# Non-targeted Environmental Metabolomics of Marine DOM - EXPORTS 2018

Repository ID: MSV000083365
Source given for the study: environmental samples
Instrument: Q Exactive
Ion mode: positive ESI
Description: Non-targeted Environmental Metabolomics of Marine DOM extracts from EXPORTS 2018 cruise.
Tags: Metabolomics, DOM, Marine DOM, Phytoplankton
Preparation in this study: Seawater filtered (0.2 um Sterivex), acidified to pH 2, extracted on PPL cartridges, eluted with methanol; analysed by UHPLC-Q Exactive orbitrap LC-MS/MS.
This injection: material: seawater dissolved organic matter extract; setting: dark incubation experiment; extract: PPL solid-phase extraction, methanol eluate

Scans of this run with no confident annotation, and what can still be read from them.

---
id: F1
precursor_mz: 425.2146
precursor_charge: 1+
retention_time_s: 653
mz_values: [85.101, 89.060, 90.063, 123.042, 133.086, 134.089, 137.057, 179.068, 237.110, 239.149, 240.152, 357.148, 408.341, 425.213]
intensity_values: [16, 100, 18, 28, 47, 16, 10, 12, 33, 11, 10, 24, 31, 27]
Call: Ion C20H34NaO8+, likely [M+Na]+ of C20H34O8; structure open.
Peaks: m/z 85.101 C6H13+; m/z 89.060 C4H9O2+; m/z 123.042 C5H8NaO2+; m/z 133.086 C6H13O3+; m/z 137.057 C6H10NaO2+; m/z 179.068 C8H12NaO3+; m/z 237.110 C11H18NaO4+ (C9H16O4 lost); m/z 239.149 C10H23O6+ (C10H11NaO2 lost); m/z 425.213 precursor

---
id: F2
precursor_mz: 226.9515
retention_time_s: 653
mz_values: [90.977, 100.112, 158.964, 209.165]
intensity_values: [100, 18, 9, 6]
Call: Likely inorganic or metal-containing ion.

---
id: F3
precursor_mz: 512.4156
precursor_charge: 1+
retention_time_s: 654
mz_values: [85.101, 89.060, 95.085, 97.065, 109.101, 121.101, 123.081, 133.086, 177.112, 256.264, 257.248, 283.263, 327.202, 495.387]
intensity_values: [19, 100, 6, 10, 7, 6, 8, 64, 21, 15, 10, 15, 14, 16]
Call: Tentatively Dodecylheptaglycol, CCCCCCCCCCCCOCCOCCOCCOCCOCCOCCOCCO or a related isomer (C26H54O8, [M+NH4]+).
Peaks: m/z 85.101 C6H13+; m/z 89.060 C4H9O2+; m/z 95.085 C7H11+; m/z 97.065 C6H9O+; m/z 109.101 C8H13+; m/z 121.101 C9H13+; m/z 133.086 C6H13O3+; m/z 177.112 C8H17O4+; m/z 256.264 C16H34NO+; m/z 257.248 C16H33O2+; m/z 327.202 C14H31O8+ (C12H27N lost)
Ranked candidates for C26H54O8 [M+NH4]+: Dodecylheptaglycol, CCCCCCCCCCCCOCCOCCOCCOCCOCCOCCOCCO, p=67%; not listed, p=33%

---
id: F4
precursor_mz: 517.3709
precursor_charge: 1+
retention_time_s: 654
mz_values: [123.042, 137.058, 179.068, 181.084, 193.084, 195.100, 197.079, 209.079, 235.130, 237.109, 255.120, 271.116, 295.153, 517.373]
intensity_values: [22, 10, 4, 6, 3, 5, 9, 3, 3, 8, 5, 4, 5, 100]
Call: Tentative composition C26H54NaO8+. This ion alone may not settle the call.

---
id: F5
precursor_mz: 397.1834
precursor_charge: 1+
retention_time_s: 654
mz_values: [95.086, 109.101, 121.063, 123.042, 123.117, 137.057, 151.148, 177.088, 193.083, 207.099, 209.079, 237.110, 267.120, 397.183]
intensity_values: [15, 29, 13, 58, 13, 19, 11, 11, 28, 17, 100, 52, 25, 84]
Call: Ion C18H30NaO8+, likely [M+Na]+ of C18H30O8; structure open.
Peaks: m/z 95.086 C7H11+; m/z 109.101 C8H13+; m/z 121.063 C6H10NaO+; m/z 123.042 C5H8NaO2+; m/z 123.117 C9H15+; m/z 137.057 C6H10NaO2+; m/z 151.148 C11H19+; m/z 177.088 C9H14NaO2+; m/z 193.083 C9H14NaO3+; m/z 207.099 C10H16NaO3+ (C8H14O5 lost); m/z 209.079 C9H14NaO4+ (C9H16O4 lost); m/z 237.110 C11H18NaO4+ (C7H12O4 lost); m/z 267.120 C12H20NaO5+ (C6H10O3 lost); m/z 397.183 precursor

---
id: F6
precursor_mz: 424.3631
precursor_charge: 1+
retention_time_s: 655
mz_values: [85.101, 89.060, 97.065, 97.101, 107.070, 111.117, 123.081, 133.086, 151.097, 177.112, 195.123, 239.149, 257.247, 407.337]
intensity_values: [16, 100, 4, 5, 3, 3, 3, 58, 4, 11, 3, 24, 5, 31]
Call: Likely Laureth-5, CCCCCCCCCCCCOCCOCCOCCOCCOCCO or a close isomer (C22H46O6, [M+NH4]+).
Peaks: m/z 85.101 C6H13+; m/z 97.101 C7H13+; m/z 151.097 C6H15O4+; m/z 239.149 C10H23O6+ (C12H27N lost); m/z 407.337 C22H47O6+ (NH3 lost)
Ranked candidates for C22H46O6 [M+NH4]+: Laureth-5, CCCCCCCCCCCCOCCOCCOCCOCCOCCO, p=82%; not listed, p=18%

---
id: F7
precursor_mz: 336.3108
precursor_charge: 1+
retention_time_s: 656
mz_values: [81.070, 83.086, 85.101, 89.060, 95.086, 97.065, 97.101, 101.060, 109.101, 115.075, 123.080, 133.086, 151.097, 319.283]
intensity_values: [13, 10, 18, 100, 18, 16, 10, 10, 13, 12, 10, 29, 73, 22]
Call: Likely Triethylene Glycol Monododecyl Ether, CCCCCCCCCCCCOCCOCCOCCO or a close isomer (C18H38O4, [M+NH4]+). This scan alone may not settle the call.
Peaks: m/z 81.070 C6H9+; m/z 83.086 C6H11+; m/z 85.101 C6H13+; m/z 95.086 C7H11+; m/z 97.065 C6H9O+; m/z 97.101 C7H13+; m/z 101.060 C5H9O2+; m/z 109.101 C8H13+; m/z 115.075 C6H11O2+; m/z 151.097 C6H15O4+ (C12H27N lost)
Ranked candidates for C18H38O4 [M+NH4]+: Triethylene Glycol Monododecyl Ether, CCCCCCCCCCCCOCCOCCOCCO, p=73%; 2-[2-[2-(3-methylundecoxy)ethoxy]ethoxy]ethanol, CCCCCCCCC(C)CCOCCOCCOCCO, p=3%; not listed, p=24%

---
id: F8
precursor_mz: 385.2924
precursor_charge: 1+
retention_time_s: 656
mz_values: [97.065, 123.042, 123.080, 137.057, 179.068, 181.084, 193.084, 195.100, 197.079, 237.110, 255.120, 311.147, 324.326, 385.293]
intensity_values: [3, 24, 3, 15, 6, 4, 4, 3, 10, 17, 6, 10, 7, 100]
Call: Likely 3,6,9,12-Tetraoxatetracosan-1-ol, CCCCCCCCCCCCOCCOCCOCCOCCO or a close isomer (C20H42O5, [M+Na]+). Likely class: Organooxygen compounds. This ion alone may not settle the call.
Peaks: m/z 97.065 C6H9O+; m/z 385.293 precursor

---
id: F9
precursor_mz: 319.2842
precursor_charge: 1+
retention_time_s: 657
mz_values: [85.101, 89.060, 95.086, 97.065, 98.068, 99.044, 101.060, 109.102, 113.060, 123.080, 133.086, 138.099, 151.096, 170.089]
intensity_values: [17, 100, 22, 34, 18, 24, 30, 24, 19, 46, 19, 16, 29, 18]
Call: Tentatively Triethylene Glycol Monododecyl Ether, CCCCCCCCCCCCOCCOCCOCCO or a related isomer (C18H38O4, [M+H]+).
Peaks: m/z 85.101 C6H13+; m/z 95.086 C7H11+; m/z 97.065 C6H9O+; m/z 99.044 C5H7O2+; m/z 101.060 C5H9O2+; m/z 109.102 C8H13+; m/z 113.060 C6H9O2+; m/z 151.096 C6H15O4+ (C12H24 lost)

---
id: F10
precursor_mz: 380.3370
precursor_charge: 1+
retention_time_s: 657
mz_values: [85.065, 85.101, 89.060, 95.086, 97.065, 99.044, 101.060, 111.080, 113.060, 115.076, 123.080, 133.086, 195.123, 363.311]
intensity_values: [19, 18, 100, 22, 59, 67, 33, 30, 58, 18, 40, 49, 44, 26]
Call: Likely 3,6,9,12-Tetraoxatetracosan-1-ol, CCCCCCCCCCCCOCCOCCOCCOCCO or a close isomer (C20H42O5, [M+NH4]+). Likely class: Organooxygen compounds.
Peaks: m/z 85.065 C5H9O+; m/z 85.101 C6H13+; m/z 95.086 C7H11+; m/z 97.065 C6H9O+; m/z 99.044 C5H7O2+; m/z 101.060 C5H9O2+; m/z 111.080 C7H11O+; m/z 113.060 C6H9O2+; m/z 115.076 C6H11O2+; m/z 195.123 C8H19O5+ (C12H27N lost); m/z 363.311 C20H43O5+ (NH3 lost)
Ranked candidates for C20H42O5 [M+NH4]+: 3,6,9,12-Tetraoxatetracosan-1-ol, CCCCCCCCCCCCOCCOCCOCCOCCO, p=35%; not listed, p=65%

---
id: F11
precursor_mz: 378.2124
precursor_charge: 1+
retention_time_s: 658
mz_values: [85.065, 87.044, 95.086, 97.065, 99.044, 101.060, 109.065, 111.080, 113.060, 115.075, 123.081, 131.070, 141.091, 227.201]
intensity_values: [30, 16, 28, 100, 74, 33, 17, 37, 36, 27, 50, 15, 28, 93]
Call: Tentative composition C17H32NO8+.
Peaks: m/z 85.065 C5H9O+; m/z 87.044 C4H7O2+; m/z 95.086 C7H11+; m/z 97.065 C6H9O+; m/z 99.044 C5H7O2+; m/z 101.060 C5H9O2+; m/z 109.065 C7H9O+; m/z 111.080 C7H11O+; m/z 113.060 C6H9O2+; m/z 115.075 C6H11O2+; m/z 131.070 C6H11O3+; m/z 141.091 C8H13O2+; m/z 227.201 C14H27O2+ (C3H5NO6 lost)

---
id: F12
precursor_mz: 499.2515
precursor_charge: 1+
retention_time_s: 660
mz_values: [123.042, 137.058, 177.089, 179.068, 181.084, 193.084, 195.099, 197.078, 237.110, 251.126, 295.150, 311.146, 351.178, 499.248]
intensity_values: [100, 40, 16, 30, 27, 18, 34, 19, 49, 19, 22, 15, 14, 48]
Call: Tentative composition C23H40NaO10+.
Peaks: m/z 123.042 C5H8NaO2+; m/z 137.058 C6H10NaO2+; m/z 177.089 C9H14NaO2+; m/z 179.068 C8H12NaO3+; m/z 181.084 C8H14NaO3+; m/z 193.084 C9H14NaO3+; m/z 195.099 C9H16NaO3+; m/z 197.078 C8H14NaO4+; m/z 237.110 C11H18NaO4+; m/z 251.126 C12H20NaO4+; m/z 311.146 C14H24NaO6+ (C9H16O4 lost); m/z 351.178 C17H28NaO6+ (C6H12O4 lost); m/z 499.248 precursor

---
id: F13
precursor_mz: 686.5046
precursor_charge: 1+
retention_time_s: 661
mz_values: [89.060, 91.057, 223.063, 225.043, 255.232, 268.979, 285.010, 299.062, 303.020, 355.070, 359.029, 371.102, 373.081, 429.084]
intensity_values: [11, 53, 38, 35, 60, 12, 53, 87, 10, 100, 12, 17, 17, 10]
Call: Likely siloxane background ion.

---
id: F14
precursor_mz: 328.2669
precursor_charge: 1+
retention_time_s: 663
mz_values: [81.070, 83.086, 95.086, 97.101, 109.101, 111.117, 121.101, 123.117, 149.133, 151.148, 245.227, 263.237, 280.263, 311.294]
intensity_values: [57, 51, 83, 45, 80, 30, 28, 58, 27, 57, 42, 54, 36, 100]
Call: Neutral losses: CH4S to 280.263. Low-mass fragments fit 151.148 C11H19+, 123.117 C9H15+, 121.101 C9H13+, 111.117 C8H15+, 109.101 C8H13+, 97.101 C7H13+, 95.086 C7H11+, 83.086 C6H11+, 81.070 C6H9+.

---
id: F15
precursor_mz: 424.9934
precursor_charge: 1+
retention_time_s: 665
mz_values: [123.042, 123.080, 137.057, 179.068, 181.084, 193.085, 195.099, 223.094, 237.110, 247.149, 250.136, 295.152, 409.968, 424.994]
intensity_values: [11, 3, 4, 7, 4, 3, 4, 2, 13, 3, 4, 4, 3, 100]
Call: No annotation.

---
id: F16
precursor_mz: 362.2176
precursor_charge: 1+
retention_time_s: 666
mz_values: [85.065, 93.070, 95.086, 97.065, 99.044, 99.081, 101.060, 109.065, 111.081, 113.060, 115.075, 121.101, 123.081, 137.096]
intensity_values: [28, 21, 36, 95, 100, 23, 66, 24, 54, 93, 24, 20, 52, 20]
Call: Ion C17H32NO7+, likely [M+NH4]+ of C17H28O7; structure open.
Peaks: m/z 85.065 C5H9O+; m/z 93.070 C7H9+; m/z 95.086 C7H11+; m/z 97.065 C6H9O+; m/z 99.044 C5H7O2+; m/z 99.081 C6H11O+; m/z 101.060 C5H9O2+; m/z 109.065 C7H9O+; m/z 111.081 C7H11O+; m/z 113.060 C6H9O2+; m/z 115.075 C6H11O2+; m/z 121.101 C9H13+; m/z 137.096 C9H13O+

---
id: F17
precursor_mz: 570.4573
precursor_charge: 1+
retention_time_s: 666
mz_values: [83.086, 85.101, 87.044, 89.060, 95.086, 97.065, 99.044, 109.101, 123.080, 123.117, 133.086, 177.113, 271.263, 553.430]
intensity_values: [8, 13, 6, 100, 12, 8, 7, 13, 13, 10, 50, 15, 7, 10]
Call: Tentative composition C29H64NO9+.
Peaks: m/z 83.086 C6H11+; m/z 85.101 C6H13+; m/z 87.044 C4H7O2+; m/z 89.060 C4H9O2+; m/z 95.086 C7H11+; m/z 97.065 C6H9O+; m/z 99.044 C5H7O2+; m/z 109.101 C8H13+; m/z 123.117 C9H15+; m/z 133.086 C6H13O3+; m/z 177.113 C8H17O4+; m/z 271.263 C17H35O2+; m/z 553.430 C29H61O9+ (NH3 lost)

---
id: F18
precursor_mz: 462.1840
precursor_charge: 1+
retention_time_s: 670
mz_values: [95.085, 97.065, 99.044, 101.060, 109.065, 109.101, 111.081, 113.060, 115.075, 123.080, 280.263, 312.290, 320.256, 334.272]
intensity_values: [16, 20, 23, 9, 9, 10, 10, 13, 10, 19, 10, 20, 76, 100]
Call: Low-mass fragments fit 115.075 C6H11O2+, 113.060 C6H9O2+, 111.081 C7H11O+, 109.101 C8H13+, 109.065 C7H9O+, 101.060 C5H9O2+, 99.044 C5H7O2+, 97.065 C6H9O+, 95.085 C7H11+.

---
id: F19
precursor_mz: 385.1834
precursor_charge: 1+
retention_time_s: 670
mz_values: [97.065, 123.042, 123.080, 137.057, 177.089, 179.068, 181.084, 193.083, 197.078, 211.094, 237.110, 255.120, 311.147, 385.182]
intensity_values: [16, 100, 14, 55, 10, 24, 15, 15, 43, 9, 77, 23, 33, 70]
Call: Tentative composition C17H30NaO8+.
Peaks: m/z 97.065 C6H9O+; m/z 123.042 C5H8NaO2+; m/z 137.057 C6H10NaO2+; m/z 177.089 C9H14NaO2+; m/z 179.068 C8H12NaO3+; m/z 181.084 C8H14NaO3+; m/z 193.083 C9H14NaO3+ (C8H16O5 lost); m/z 197.078 C8H14NaO4+ (C9H16O4 lost); m/z 211.094 C9H16NaO4+ (C8H14O4 lost); m/z 237.110 C11H18NaO4+ (C6H12O4 lost); m/z 255.120 C11H20NaO5+ (C6H10O3 lost); m/z 311.147 C14H24NaO6+ (C3H6O2 lost); m/z 385.182 precursor

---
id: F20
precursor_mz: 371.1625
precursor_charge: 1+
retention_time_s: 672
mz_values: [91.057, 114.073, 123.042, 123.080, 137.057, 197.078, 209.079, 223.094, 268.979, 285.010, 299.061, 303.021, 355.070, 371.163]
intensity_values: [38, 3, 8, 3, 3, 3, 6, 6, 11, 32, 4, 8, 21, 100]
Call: Likely siloxane background ion.

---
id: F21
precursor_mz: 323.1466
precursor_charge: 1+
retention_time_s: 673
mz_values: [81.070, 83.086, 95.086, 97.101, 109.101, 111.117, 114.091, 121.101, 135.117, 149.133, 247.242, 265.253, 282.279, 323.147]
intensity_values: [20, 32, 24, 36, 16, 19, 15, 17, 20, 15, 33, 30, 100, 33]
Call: Ion C15H24NaO6+, likely [M+Na]+ of C15H24O6; structure open.
Peaks: m/z 81.070 C6H9+; m/z 83.086 C6H11+; m/z 95.086 C7H11+; m/z 97.101 C7H13+; m/z 109.101 C8H13+; m/z 111.117 C8H15+; m/z 121.101 C9H13+; m/z 135.117 C10H15+ (C5H9NaO6 lost); m/z 149.133 C11H17+ (C4H7NaO6 lost); m/z 323.147 precursor

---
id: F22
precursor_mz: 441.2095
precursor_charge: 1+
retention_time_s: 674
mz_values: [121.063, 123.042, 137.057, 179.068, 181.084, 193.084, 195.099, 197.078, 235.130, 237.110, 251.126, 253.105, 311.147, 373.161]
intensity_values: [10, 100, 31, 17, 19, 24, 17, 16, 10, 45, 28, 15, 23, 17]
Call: Ion C20H34NaO9+, likely [M+Na]+ of C20H34O9; structure open.
Peaks: m/z 121.063 C6H10NaO+; m/z 123.042 C5H8NaO2+; m/z 137.057 C6H10NaO2+; m/z 179.068 C8H12NaO3+; m/z 181.084 C8H14NaO3+; m/z 193.084 C9H14NaO3+; m/z 195.099 C9H16NaO3+; m/z 197.078 C8H14NaO4+; m/z 235.130 C12H20NaO3+; m/z 237.110 C11H18NaO4+; m/z 251.126 C12H20NaO4+ (C8H14O5 lost); m/z 253.105 C11H18NaO5+ (C9H16O4 lost); m/z 311.147 C14H24NaO6+ (C6H10O3 lost)

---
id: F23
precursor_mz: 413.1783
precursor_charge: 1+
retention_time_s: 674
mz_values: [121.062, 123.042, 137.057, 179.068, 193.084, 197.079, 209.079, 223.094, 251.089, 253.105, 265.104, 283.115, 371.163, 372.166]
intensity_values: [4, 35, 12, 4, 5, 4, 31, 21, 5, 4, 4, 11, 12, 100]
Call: Tentative composition C18H30NaO9+. This scan alone may not settle the call.

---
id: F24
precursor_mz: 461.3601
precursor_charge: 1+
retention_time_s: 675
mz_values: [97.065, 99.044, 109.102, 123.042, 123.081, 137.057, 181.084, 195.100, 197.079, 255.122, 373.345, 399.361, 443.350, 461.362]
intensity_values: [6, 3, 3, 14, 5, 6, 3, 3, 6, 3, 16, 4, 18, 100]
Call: Ion C27H50NaO4+, likely [M+Na]+ of C27H50O4; structure open.
Peaks: m/z 97.065 C6H9O+; m/z 99.044 C5H7O2+; m/z 109.102 C8H13+; m/z 123.042 C5H8NaO2+; m/z 137.057 C6H10NaO2+; m/z 181.084 C8H14NaO3+; m/z 195.100 C9H16NaO3+; m/z 197.079 C8H14NaO4+; m/z 373.345 C24H46NaO+ (C3H4O3 lost); m/z 399.361 C26H48NaO+ (CH2O3 lost); m/z 443.350 C27H48NaO3+ (H2O lost); m/z 461.362 precursor

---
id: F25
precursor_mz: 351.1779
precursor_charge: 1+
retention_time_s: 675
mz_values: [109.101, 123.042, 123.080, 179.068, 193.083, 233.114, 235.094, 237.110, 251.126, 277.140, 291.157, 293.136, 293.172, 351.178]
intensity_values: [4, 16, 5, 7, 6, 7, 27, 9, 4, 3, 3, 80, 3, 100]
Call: Ion C17H28NaO6+, likely [M+Na]+ of C17H28O6; structure open.
Peaks: m/z 109.101 C8H13+; m/z 123.042 C5H8NaO2+; m/z 179.068 C8H12NaO3+ (C9H16O3 lost); m/z 193.083 C9H14NaO3+ (C8H14O3 lost); m/z 233.114 C12H18NaO3+ (C5H10O3 lost); m/z 235.094 C11H16NaO4+ (C6H12O2 lost); m/z 237.110 C11H18NaO4+ (C6H10O2 lost); m/z 251.126 C12H20NaO4+ (C5H8O2 lost); m/z 291.157 C15H24NaO4+ (C2H4O2 lost); m/z 293.136 C14H22NaO5+ (C3H6O lost); m/z 293.172 C15H26NaO4+ (C2H2O2 lost); m/z 351.178 precursor

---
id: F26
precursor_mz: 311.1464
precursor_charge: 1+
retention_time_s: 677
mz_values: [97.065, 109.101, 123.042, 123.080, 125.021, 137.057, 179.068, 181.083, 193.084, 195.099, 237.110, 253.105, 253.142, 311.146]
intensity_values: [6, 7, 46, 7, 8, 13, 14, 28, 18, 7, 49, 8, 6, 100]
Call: Ion C14H24NaO6+, likely [M+Na]+ of C14H24O6; structure open.
Peaks: m/z 97.065 C6H9O+; m/z 109.101 C8H13+; m/z 123.042 C5H8NaO2+ (C9H16O4 lost); m/z 125.021 C4H6NaO3+ (C10H18O3 lost); m/z 137.057 C6H10NaO2+ (C8H14O4 lost); m/z 179.068 C8H12NaO3+ (C6H12O3 lost); m/z 181.083 C8H14NaO3+ (C6H10O3 lost); m/z 193.084 C9H14NaO3+ (C5H10O3 lost); m/z 195.099 C9H16NaO3+ (C5H8O3 lost); m/z 237.110 C11H18NaO4+ (C3H6O2 lost); m/z 253.105 C11H18NaO5+ (C3H6O lost); m/z 253.142 C12H22NaO4+ (C2H2O2 lost); m/z 311.146 precursor

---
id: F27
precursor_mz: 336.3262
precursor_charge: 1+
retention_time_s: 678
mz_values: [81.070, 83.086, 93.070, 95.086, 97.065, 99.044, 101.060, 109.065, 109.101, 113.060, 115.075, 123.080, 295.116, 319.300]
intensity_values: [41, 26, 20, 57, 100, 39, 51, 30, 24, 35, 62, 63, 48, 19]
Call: Tentative composition C22H42NO+. This scan alone may not settle the call.
Peaks: m/z 81.070 C6H9+; m/z 83.086 C6H11+; m/z 93.070 C7H9+; m/z 95.086 C7H11+; m/z 97.065 C6H9O+; m/z 109.065 C7H9O+; m/z 109.101 C8H13+; m/z 319.300 C22H39O+ (NH3 lost)

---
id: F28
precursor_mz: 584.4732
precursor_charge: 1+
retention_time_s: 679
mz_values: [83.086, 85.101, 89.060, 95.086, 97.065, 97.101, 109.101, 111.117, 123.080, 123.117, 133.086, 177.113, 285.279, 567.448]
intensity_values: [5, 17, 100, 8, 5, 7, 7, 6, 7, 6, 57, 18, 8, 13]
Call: Tentatively CCCCCCCCCCCCCCOCCOCCOCCOCCOCCOCCOCCOCCO or a related isomer (C30H62O9, [M+NH4]+).
Peaks: m/z 83.086 C6H11+; m/z 85.101 C6H13+; m/z 89.060 C4H9O2+; m/z 95.086 C7H11+; m/z 97.065 C6H9O+; m/z 97.101 C7H13+; m/z 109.101 C8H13+; m/z 111.117 C8H15+; m/z 123.117 C9H15+; m/z 133.086 C6H13O3+; m/z 177.113 C8H17O4+; m/z 285.279 C18H37O2+; m/z 567.448 C30H63O9+ (NH3 lost)
Ranked candidates for C30H62O9 [M+NH4]+: CCCCCCCCCCCCCCOCCOCCOCCOCCOCCOCCOCCOCCO, p=63%; not listed, p=37%

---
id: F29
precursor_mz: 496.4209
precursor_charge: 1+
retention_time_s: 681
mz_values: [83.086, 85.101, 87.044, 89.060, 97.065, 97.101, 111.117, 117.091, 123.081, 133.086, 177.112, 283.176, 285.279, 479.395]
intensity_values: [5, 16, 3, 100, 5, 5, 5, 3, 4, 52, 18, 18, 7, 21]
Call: Tentatively 3,6,9,12,15,18-Hexaoxadotriacontan-1-ol, CCCCCCCCCCCCCCOCCOCCOCCOCCOCCOCCO or a related isomer (C26H54O7, [M+NH4]+).
Peaks: m/z 83.086 C6H11+; m/z 85.101 C6H13+; m/z 97.065 C6H9O+; m/z 97.101 C7H13+; m/z 111.117 C8H15+; m/z 283.176 C12H27O7+; m/z 479.395 C26H55O7+ (NH3 lost)
Ranked candidates for C26H54O7 [M+NH4]+: 3,6,9,12,15,18-Hexaoxadotriacontan-1-ol, CCCCCCCCCCCCCCOCCOCCOCCOCCOCCOCCO, p=58%; not listed, p=42%
